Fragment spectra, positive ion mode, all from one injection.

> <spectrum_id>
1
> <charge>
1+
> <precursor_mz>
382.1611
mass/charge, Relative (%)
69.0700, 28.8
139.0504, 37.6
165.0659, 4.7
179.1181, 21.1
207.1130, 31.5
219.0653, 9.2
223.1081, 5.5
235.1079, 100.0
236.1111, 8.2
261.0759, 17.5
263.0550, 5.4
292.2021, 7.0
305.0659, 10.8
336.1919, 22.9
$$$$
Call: Ranked ion formulas (unconfirmed): C17H24N3O7+, score 0.54. The first would be C17H23N3O7 as [M+H]+. Under C17H24N3O7+: peaks explained: 263.0550 C13H11O6+, 261.0759 C14H13O5+, 235.1079 C12H15N2O3+, 223.1081 C11H15N2O3+, 219.0653 C12H11O4+, 207.1130 C11H15N2O2+, 179.1181 C10H15N2O+, 165.0659 C8H9N2O2+, 139.0504 C6H7N2O2+, 69.0700 C5H9+. Retention 3.5 min.

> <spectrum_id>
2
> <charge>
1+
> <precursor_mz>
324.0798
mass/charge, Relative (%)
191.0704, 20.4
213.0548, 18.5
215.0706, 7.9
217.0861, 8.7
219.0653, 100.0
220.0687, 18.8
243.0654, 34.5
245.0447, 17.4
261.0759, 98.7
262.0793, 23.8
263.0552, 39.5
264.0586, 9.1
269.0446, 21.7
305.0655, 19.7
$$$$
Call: Ion C15H15O8+, likely [M+H]+ of C15H14O8; structure open. What was isolated is the M+1 isotope of that ion. (p = 0.89). Retention 3.5 min.

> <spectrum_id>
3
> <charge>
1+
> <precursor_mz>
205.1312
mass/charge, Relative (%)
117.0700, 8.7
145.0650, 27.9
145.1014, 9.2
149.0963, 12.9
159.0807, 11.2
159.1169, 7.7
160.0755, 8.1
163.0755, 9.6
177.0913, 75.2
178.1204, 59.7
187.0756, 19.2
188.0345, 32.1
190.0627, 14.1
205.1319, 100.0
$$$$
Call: Ion formula probably C10H18N2NaO+. This scan alone may not settle the call. Retention 3.5 min.

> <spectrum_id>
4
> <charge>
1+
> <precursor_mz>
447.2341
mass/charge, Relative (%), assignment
98.0965, 6.0, C6H12N+
110.0964, 5.9, C7H12N+
181.1701, 7.3, C11H21N2+
209.1650, 71.9, C12H21N2O+
210.1684, 5.5, 
237.1599, 100.0, C13H21N2O2+
238.1632, 8.9, 
265.1549, 13.3, C14H21N2O3+
447.2329, 6.0, precursor
$$$$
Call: Ion formula probably C20H35N2O9+. Another ion of the same compound would help confirm this. (p = 0.52). Retention 3.5 min.

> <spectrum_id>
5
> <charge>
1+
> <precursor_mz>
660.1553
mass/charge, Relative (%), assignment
219.0653, 15.8, C12H11O4+
231.0653, 21.1, C13H11O4+
243.0655, 7.7, C14H11O4+
257.0446, 7.7, C14H9O5+
259.0606, 7.0, C14H11O5+
261.0760, 72.8, C14H13O5+
263.0552, 20.8, C13H11O6+
269.0448, 9.9, C15H9O5+
277.0709, 12.5, C14H13O6+
303.0501, 100.0, C15H11O7+
304.0536, 30.8, 
305.0656, 70.5, C15H13O7+
321.0606, 10.2, C15H13O8+
323.0762, 52.6, C15H15O8+
$$$$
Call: Ion formula probably C30H30NO16+. Another ion of the same compound would help confirm this. (p = 0.50). Retention 3.6 min.

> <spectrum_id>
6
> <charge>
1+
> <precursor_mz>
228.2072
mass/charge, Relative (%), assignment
67.0545, 22.3, C5H7+
72.0809, 100.0, C4H10N+
81.0700, 21.4, C6H9+
86.0965, 29.6, C5H12N+
109.1014, 38.6, C8H13+
119.0857, 18.7, C9H11+
133.1014, 25.0, 
156.1385, 74.4, C9H18NO+ loss of C3H8N2
182.0628, 20.4, 
183.1496, 80.7, C10H19N2O+ loss of C2H7N
193.1228, 43.2, 
200.0913, 19.8, 
201.0545, 31.4, 
210.1119, 31.6, 
$$$$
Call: Ion formula C12H26N3O+; adduct and structure open. This scan alone may not settle the call. (p = 0.94). Retention 3.6 min.

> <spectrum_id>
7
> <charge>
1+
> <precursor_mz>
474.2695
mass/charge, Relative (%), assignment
99.0442, 14.5, C5H7O2+
116.1072, 16.3, C6H14NO+
123.1169, 14.1, C9H15+
159.0654, 74.3, C7H11O4+
176.0918, 11.6, C7H14NO4+
216.1233, 100.0, C10H18NO4+
378.0508, 12.0, 
421.2374, 9.7, 
434.1135, 11.5, 
438.1490, 15.7, 
439.2481, 19.0, 
456.1606, 17.7, 
457.2586, 11.5, 
474.2701, 59.4, precursor
$$$$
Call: Ion C23H40NO9+, likely [M+H]+ of C23H39NO9; structure open. This scan alone may not settle the call. (p = 0.87). Retention 3.6 min.
Ranked candidates for C23H39NO9 [M+H]+: COC(=O)CCC(=O)OCCOCCN1C(C)(C)CC(OC(=O)CCC(=O)OC)CC1(C)C (in silico) 0.18 | other 0.82

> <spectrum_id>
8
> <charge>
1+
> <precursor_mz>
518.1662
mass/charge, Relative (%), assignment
153.0910, 6.0, C9H13O2+
196.0970, 7.7, C10H14NO3+
198.1127, 100.0, C10H16NO3+
199.1161, 5.8, 
231.0654, 9.1, C13H11O4+
273.0760, 9.3, C15H13O5+
303.0502, 25.9, C15H11O7+
$$$$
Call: Ion formula probably C25H28NO11+. Another ion of the same compound would help confirm this. (p = 0.79). Retention 3.6 min.

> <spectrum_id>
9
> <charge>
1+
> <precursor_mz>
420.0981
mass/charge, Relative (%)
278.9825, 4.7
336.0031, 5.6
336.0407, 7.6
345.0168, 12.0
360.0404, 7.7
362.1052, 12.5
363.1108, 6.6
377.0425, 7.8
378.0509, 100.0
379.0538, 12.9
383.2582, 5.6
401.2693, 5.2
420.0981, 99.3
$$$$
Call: Likely iron adduct ion: FeC18H24N2O6+. (p = 0.54). Retention 3.6 min.

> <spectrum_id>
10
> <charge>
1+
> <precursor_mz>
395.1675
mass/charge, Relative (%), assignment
70.0652, 9.5, 
116.0707, 8.4, 
120.0577, 7.0, 
123.1169, 7.5, C9H15+
125.0211, 21.3, C4H6NaO3+
154.0500, 6.6, 
210.1130, 10.6, 
253.1184, 16.5, 
275.1257, 96.5, C14H20NaO4+
276.1291, 8.7, 
359.1467, 100.0, 
360.1492, 14.8, 
377.1576, 30.9, C18H26NaO7+ loss of H2O
395.1675, 60.9, precursor
$$$$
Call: Ion C18H28NaO8+, likely [M+Na]+ of C18H28O8; structure open. (p = 0.79). Retention 3.6 min.

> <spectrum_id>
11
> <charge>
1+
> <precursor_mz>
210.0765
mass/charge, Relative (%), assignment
80.0496, 23.9, C5H6N+
109.1012, 23.2, 
112.0394, 19.3, C5H6NO2+ loss of C5H6O2
122.0601, 44.0, C7H8NO+ loss of C3H4O3
133.1013, 51.7, 
149.0599, 31.0, C9H9O2+ loss of CH3NO2
150.0551, 89.8, C8H8NO2+ loss of C2H4O2
151.0392, 20.9, C8H7O3+ loss of C2H5NO
151.1119, 68.8, 
154.0500, 100.0, C7H8NO3+ loss of C3H4O
168.0650, 18.5, C8H10NO3+ loss of C2H2O
169.1224, 43.8, 
183.1131, 21.4, 
210.0759, 53.8, precursor
$$$$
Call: Ion formula probably C10H12NO4+. (p = 0.56). Retention 3.6 min.
Ranked candidates for C10H11NO4 [M+H]+: dimethyl 5-aminobenzene-1,3-dicarboxylate, COC(=O)c1cc(N)cc(C(=O)OC)c1 0.16 | other 0.84

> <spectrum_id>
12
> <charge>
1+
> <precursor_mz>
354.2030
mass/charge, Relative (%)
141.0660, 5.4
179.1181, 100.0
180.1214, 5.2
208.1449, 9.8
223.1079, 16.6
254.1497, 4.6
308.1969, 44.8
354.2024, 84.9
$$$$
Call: Ranked ion formulas (unconfirmed): C17H28N3O5+, score 0.73. The first would be C17H27N3O5 as [M+H]+. Under C17H28N3O5+: fragments: 308.1969 C16H26N3O3+, 254.1497 C12H20N3O3+, 223.1079 C11H15N2O3+, 208.1449 C11H18N3O+, 179.1181 C10H15N2O+, 141.0660 C6H9N2O2+. Mass differences fit CH2O2 to 308.1969. Retention 3.6 min.

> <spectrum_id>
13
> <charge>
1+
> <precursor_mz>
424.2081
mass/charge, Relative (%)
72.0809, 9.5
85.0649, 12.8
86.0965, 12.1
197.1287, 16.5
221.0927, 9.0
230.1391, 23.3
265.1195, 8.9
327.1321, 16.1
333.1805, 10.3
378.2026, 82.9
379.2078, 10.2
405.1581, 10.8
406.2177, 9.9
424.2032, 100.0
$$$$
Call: Ranked ion formulas (unconfirmed): C20H30N3O7+, score 0.79. The first would be C20H29N3O7 as [M+H]+. Under C20H30N3O7+: peaks explained: 378.2026 C19H28N3O5+, 333.1805 C18H25N2O4+, 230.1391 C11H20NO4+, 221.0927 C11H13N2O3+, 197.1287 C10H17N2O2+, 86.0965 C5H12N+, 85.0649 C5H9O+, 72.0809 C4H10N+. Mass differences fit CH2O2 to 378.2026. Retention 3.6 min.

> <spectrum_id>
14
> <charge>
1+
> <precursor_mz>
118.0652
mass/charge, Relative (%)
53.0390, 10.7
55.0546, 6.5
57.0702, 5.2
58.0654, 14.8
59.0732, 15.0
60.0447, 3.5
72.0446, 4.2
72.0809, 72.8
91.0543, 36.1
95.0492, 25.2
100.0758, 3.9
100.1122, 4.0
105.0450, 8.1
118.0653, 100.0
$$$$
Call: Ion formula probably C8H8N+. Retention 3.6 min.

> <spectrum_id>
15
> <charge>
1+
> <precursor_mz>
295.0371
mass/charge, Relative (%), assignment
208.0287, 6.0, 
215.0704, 4.5, C13H11O3+ loss of CHClO2
216.0782, 11.5, C13H12O3+•
221.0365, 8.3, C12H10ClO2+ loss of C2H2O3
236.0236, 7.2, 
241.0861, 4.0, 
249.0315, 13.5, C13H10ClO3+ loss of CH2O2
251.0471, 100.0, C13H12ClO3+ loss of CO2
252.0504, 7.0, 
259.0967, 8.0, 
267.0421, 17.6, C13H12ClO4+ loss of CO
277.0263, 21.0, C14H10ClO4+ loss of H2O
295.0369, 43.6, precursor
$$$$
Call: Ion formula probably C14H12ClO5+. (p = 0.56). Retention 3.6 min.

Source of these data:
Organism: Alternaria
Mass spectrometer: Q Exactive
Run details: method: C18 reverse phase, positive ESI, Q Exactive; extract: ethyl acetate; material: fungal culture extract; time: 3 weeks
Project: Chemical and Genetic Fungal Diversity
